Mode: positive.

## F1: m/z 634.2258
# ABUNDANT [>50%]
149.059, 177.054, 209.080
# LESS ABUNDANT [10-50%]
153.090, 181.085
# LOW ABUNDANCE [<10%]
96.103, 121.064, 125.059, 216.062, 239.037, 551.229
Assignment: Low-mass fragments fit 125.059 C7H9O2+, 121.064 C8H9O+. tR 8.5 min.

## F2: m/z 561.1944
# ABUNDANT [>50%]
203.052 [C6H12NaO6+], 561.194 [C26H34NaO12+ precursor]
# LESS ABUNDANT [10-50%]
131.049 [C9H7O+], 185.042 [C6H10NaO5+], 185.057 [C10H10NaO2+], 201.036 [C6H10NaO6+], 202.060 [C10H11NaO3+•], 351.120 [C19H20NaO5+]
# LOW ABUNDANCE [<10%]
113.021 [C3H6NaO3+], 163.075 [C10H11O2+], 219.061 [C10H12NaO4+], 223.986, 268.716, 349.094, 381.125, 399.147, 418.156, 421.480
Assignment: Tentatively COc1cc(C(OC2OC(CO)C(O)C(O)C2O)C(CO)Oc2ccc(C=CCO)cc2OC)ccc1O or a related isomer (C26H34O12, [M+Na]+). tR 8.4 min.
Chance of each structure for C26H34O12 [M+Na]+: COc1ccc(C(OC2OC(CO)C(O)C(O)C2O)C(CO)Oc2ccc(C=CCO)cc2OC)cc1O, p=0.09 | COc1cc(C(OC2OC(CO)C(O)C(O)C2O)C(CO)Oc2ccc(C=CCO)cc2OC)ccc1O, p=0.08 | none of these, p=0.83

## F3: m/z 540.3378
# ABUNDANT [>50%]
306.242, 324.253, 342.263 [C19H36NO4+ (loss of C6H14O7)]
# LESS ABUNDANT [10-50%]
98.060 [C5H8NO+], 149.059 [C9H9O2+], 177.054 [C10H9O3+], 181.086 [C10H13O3+], 191.179 [C14H23+], 209.081 [C11H13O4+], 288.232 [C19H30NO+], 360.274 [C19H38NO5+ (loss of C6H12O6)]
# LOW ABUNDANCE [<10%]
86.060 [C4H8NO+], 98.066, 105.972, 113.908, 153.090 [C9H13O2+], 161.058 [C10H9O2+], 203.181, 209.188, 219.101 [C13H15O3+], 240.232 [C15H30NO+], 278.246 [C18H32NO+], 296.257 [C18H34NO2+], 378.281
Assignment: Best ion formula, uncertain: C25H50NO11+. tR 8.4 min.

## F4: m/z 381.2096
# ABUNDANT [>50%]
283.242 [C21H31+ (loss of H2O4S)]
# LESS ABUNDANT [10-50%]
109.101 [C8H13+], 121.101 [C9H13+], 135.116 [C10H15+], 145.101 [C11H13+], 147.116 [C11H15+], 161.132 [C12H17+], 173.132 [C13H17+], 175.147 [C13H19+], 187.148 [C14H19+ (loss of C7H14O4S)], 189.163 [C14H21+ (loss of C7H12O4S)], 201.163 [C15H21+ (loss of C6H12O4S)]
# LOW ABUNDANCE [<10%]
83.085 [C6H11+], 95.085 [C7H11+], 97.101 [C7H13+], 107.085 [C8H11+], 119.085 [C9H11+], 149.131, 159.116 [C12H15+], 163.150, 170.951, 199.149, 227.179 [C17H23+ (loss of C4H10O4S)], 256.133
Assignment: Best ion formula, uncertain: C21H33O4S+. Likely class: Steroids and steroid derivatives. tR 8.5 min.

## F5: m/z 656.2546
# ABUNDANT [>50%]
223.060 [C11H11O5+]
# LESS ABUNDANT [10-50%]
149.059 [C9H9O2+], 177.054 [C10H9O3+], 181.086 [C10H13O3+], 209.080 [C11H13O4+], 224.112 [C8H18NO6+]
# LOW ABUNDANCE [<10%]
121.064, 152.100, 153.091, 163.038 [C9H7O3+], 167.070, 182.093, 191.069 [C11H11O3+], 192.078, 193.085 [C11H13O3+], 195.065 [C10H11O4+], 210.089, 221.080 [C12H13O4+], 383.115
Assignment: Best ion formula, uncertain: C30H42NO15+. tR 8.4 min.

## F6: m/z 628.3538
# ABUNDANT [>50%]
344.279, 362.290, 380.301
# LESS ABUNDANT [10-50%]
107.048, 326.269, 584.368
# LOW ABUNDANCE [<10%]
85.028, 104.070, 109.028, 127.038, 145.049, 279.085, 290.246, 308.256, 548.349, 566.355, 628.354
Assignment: Best ion formula, uncertain: C28H54NO14+. tR 8.4 min.

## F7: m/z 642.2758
# ABUNDANT [>50%]
209.081 [C11H13O4+]
# LESS ABUNDANT [10-50%]
149.060 [C9H9O2+], 153.091 [C9H13O2+], 177.055 [C10H9O3+], 181.086 [C10H13O3+], 224.113 [C8H18NO6+]
# LOW ABUNDANCE [<10%]
93.033 [C6H5O+], 106.041, 121.065 [C8H9O+], 125.060 [C7H9O2+], 191.070
Assignment: C30H44NO14+; most likely C30H40O14 as [M+NH4]+. No structure assigned. tR 8.3 min.

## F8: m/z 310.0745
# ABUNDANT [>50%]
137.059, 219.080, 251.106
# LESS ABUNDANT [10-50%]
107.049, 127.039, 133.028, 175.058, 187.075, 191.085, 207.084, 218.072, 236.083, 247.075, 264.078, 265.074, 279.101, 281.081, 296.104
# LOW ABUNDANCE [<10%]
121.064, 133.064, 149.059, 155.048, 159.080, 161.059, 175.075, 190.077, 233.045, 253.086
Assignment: Reads as calcium adduct ion (CaC16H16NO3+). tR 8.5 min.

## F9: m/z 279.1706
# ABUNDANT [>50%]
86.096 [C5H12N+ (loss of C10H11NO3)]
# LESS ABUNDANT [10-50%]
120.080 [C8H10N+ (loss of C7H13NO3)]
# LOW ABUNDANCE [<10%]
166.086 [C9H12NO2+ (loss of C6H11NO)], 251.107, 267.795
Assignment: Tentatively H-Leu-Phe-OH, CC(C)CC(N)C(=O)NC(Cc1ccccc1)C(=O)O or a related isomer (C15H22N2O3, [M+H]+). tR 8.5 min.
Chance of each structure for C15H22N2O3 [M+H]+: H-Leu-Phe-OH, CC(C)CC(N)C(=O)NC(Cc1ccccc1)C(=O)O, p=0.52 | H-Ile-Phe, CCC(C)C(N)C(=O)NC(Cc1ccccc1)C(=O)O, p=0.06 | none of these, p=0.42

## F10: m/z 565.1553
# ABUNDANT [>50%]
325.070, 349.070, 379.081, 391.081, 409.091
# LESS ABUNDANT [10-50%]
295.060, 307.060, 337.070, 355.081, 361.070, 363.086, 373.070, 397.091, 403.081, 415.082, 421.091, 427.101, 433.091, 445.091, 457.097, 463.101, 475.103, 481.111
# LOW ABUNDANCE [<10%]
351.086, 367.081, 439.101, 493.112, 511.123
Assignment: Composition C26H29O14+; not identified further. Much of the strong signal is not assigned to this ion. tR 8.4 min.

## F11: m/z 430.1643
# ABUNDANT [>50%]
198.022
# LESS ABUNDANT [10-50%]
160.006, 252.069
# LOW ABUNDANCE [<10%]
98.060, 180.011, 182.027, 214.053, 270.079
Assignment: Low-mass fragments fit 98.060 C5H8NO+. Ranked ion formulas (unconfirmed): C18H28N3O7S+ (90% of fragment height). tR 8.5 min.

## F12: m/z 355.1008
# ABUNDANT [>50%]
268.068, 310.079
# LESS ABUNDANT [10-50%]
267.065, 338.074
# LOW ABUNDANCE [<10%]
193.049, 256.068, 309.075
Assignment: Composition C19H16NO6+; not identified further. What was isolated is the M+1 isotope of that ion. tR 8.3 min.

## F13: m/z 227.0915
# ABUNDANT [>50%]
181.049 [C9H9O4+ (loss of C2H6O)]
# LESS ABUNDANT [10-50%]
97.064 [C6H9O+ (loss of C5H6O4)], 140.046 [C7H8O3+•], 171.064 [C8H11O4+ (loss of C3H4O)]
# LOW ABUNDANCE [<10%]
100.112, 149.096 [C10H13O+ (loss of CH2O4)], 167.071 [C9H11O3+ (loss of C2H4O2)]
Assignment: Tentatively COc1cc(C(=O)CCO)cc(OC)c1O or a related isomer (C11H14O5, [M+H]+). tR 8.3 min.
Chance of each structure for C11H14O5 [M+H]+: COc1cc(C(=O)CCO)cc(OC)c1O, p=0.30 | 3-hydroxy-1-(3-hydroxy-4,5-dimethoxyphenyl)propan-1-one, COc1cc(C(=O)CCO)cc(O)c1OC, p=0.04 | none of these, p=0.66

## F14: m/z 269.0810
# ABUNDANT [>50%]
269.081 [C16H13O4+ precursor]
# LESS ABUNDANT [10-50%]
226.062 [C14H10O3+•], 254.057 [C15H10O4+•]
# LOW ABUNDANCE [<10%]
134.911, 137.149
Assignment: C16H13O4+; most likely C16H12O4 as [M+H]+. No structure assigned. tR 8.3 min.
Chance of each structure for C16H12O4 [M+H]+: 4'-Hydroxy-3'-Methoxyflavone, COc1cc(-c2cc(=O)c3ccccc3o2)ccc1O, p=0.06 | Trigraecum, COc1cc2c(=O)cc(-c3ccccc3)oc2cc1O, p=0.05 | Tectochrysin, COc1cc(O)c2c(=O)cc(-c3ccccc3)oc2c1, p=0.03 | none of these, p=0.86

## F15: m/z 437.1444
# ABUNDANT [>50%]
139.039 [C7H7O3+], 149.059 [C9H9O2+]
# LESS ABUNDANT [10-50%]
163.038 [C9H7O3+], 205.049 [C11H9O4+]
# LOW ABUNDANCE [<10%]
85.028 [C4H5O2+], 97.028, 127.039 [C6H7O3+], 151.038, 181.049, 217.049, 247.060, 265.070, 269.079 [C16H13O4+ (loss of C5H12O6)]
Assignment: Tentatively OCC1OC(Oc2cc(O)c3c(c2)OC(c2ccc(O)cc2)C(O)C3)C(O)C(O)C1O or a related isomer (C21H24O10, [M+H]+). Likely class: Flavonoids. tR 8.4 min.

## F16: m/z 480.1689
# ABUNDANT [>50%]
119.049 [C8H7O+], 137.059 [C8H9O2+], 149.059 [C9H9O2+], 151.075 [C9H11O2+], 209.081 [C11H13O4+]
# LESS ABUNDANT [10-50%]
91.054 [C7H7+], 105.033 [C7H5O+], 121.064 [C8H9O+], 133.064 [C9H9O+], 147.044 [C9H7O2+], 153.091 [C9H13O2+], 161.059 [C10H9O2+], 162.068 [C10H10O2+•], 175.075 [C11H11O2+], 177.054 [C10H9O3+], 179.070 [C10H11O3+], 181.086 [C10H13O3+], 187.075 [C12H11O2+], 193.031 [C10H9O2S+], 193.086 [C11H13O3+], 205.086 [C12H13O3+], 251.107 [C17H15O2+], 309.112
# LOW ABUNDANCE [<10%]
93.033 [C6H5O+], 131.049 [C9H7O+], 219.080 [C16H11O+], 247.075 [C17H11O2+], 279.103
Assignment: Best ion formula, uncertain: C23H30NO8S+. tR 8.3 min.

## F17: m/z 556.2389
# ABUNDANT [>50%]
137.059 [C8H9O2+], 151.075 [C9H11O2+]
# LESS ABUNDANT [10-50%]
119.049 [C8H7O+], 131.049 [C9H7O+], 147.044 [C9H7O2+], 149.059 [C9H9O2+], 161.059 [C10H9O2+], 162.067 [C10H10O2+•], 175.075 [C11H11O2+], 179.070 [C10H11O3+], 187.075 [C12H11O2+], 193.086 [C11H13O3+], 205.086 [C12H13O3+], 251.106 [C17H15O2+], 279.102, 291.102 [C22H13N+•], 309.112
# LOW ABUNDANCE [<10%]
91.054 [C7H7+], 105.033 [C7H5O+], 109.064 [C7H9O+], 121.065 [C8H9O+], 133.064 [C9H9O+], 163.075 [C10H11O2+], 231.079 [C17H11O+], 247.076, 263.105 [C18H15O2+], 296.104, 311.126
Assignment: Tentatively COc1cc(C(OC2OC(CO)C(O)C(O)C2O)C(CO)Oc2ccc(C=CCO)cc2OC)ccc1O or a related isomer (C26H34O12, [M+NH4]+). tR 8.4 min.
Chance of each structure for C26H34O12 [M+NH4]+: Citrusin A, COc1cc(C=CCO)ccc1OC(CO)C(O)c1ccc(OC2OC(CO)C(O)C(O)C2O)c(OC)c1, p=0.30 | COc1ccc(C(OC2OC(CO)C(O)C(O)C2O)C(CO)Oc2ccc(C=CCO)cc2OC)cc1O, p=0.13 | COc1cc(C(OC2OC(CO)C(O)C(O)C2O)C(CO)Oc2ccc(C=CCO)cc2OC)ccc1O, p=0.11 | COc1cc(C(O)C(CO)Oc2ccc(C=CCOC3OC(CO)C(O)C(O)C3O)cc2OC)ccc1O, p=0.07 | COc1cc(C(O)C(COC2OC(CO)C(O)C(O)C2O)Oc2ccc(C=CCO)cc2OC)ccc1O, p=0.07 | none of these, p=0.32

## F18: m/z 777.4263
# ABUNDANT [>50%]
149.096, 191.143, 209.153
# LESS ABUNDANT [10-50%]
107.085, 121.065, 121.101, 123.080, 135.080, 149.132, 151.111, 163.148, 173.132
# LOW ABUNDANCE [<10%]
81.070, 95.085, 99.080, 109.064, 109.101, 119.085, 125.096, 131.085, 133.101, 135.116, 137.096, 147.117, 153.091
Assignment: Low-mass fragments fit 173.132 C13H17+, 163.148 C12H19+, 153.091 C9H13O2+, 151.111 C10H15O+, 149.132 C11H17+, 149.096 C10H13O+, 147.117 C11H15+, 135.080 C9H11O+, 133.101 C10H13+, 131.085 C10H11+, 123.080 C8H11O+, 121.101 C9H13+, 121.065 C8H9O+, 109.101 C8H13+, 107.085 C8H11+, 99.080 C6H11O+, 95.085 C7H11+. tR 8.6 min.

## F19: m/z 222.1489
# ABUNDANT [>50%]
121.064 [C8H9O+ (loss of C5H11NO)]
# LESS ABUNDANT [10-50%]
103.054 [C8H7+ (loss of C5H13NO2)], 131.049
# LOW ABUNDANCE [<10%]
135.080 [C9H11O+ (loss of C4H9NO)], 163.075, 222.149 [C13H20NO2+ precursor]
Assignment: [M]+ of C13H20NO2, probably [(2S)-1-methoxy-1-oxo-3-phenylpropan-2-yl]-trimethylazanium, COC(=O)C(Cc1ccccc1)[N+](C)(C)C. tR 8.6 min.
Chance of each structure for C13H20NO2 [M]+: [(2S)-1-methoxy-1-oxo-3-phenylpropan-2-yl]-trimethylazanium, COC(=O)C(Cc1ccccc1)[N+](C)(C)C, p=0.72 | none of these, p=0.28

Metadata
Source: Sorghum bicolor
Mass spectrometer: Orbitrap Fusion
Strain: accession PI56
Material: root
Method: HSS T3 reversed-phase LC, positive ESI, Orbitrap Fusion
Project: Sorghum Root Metabolomics
Keywords: Sorghum, root, plant
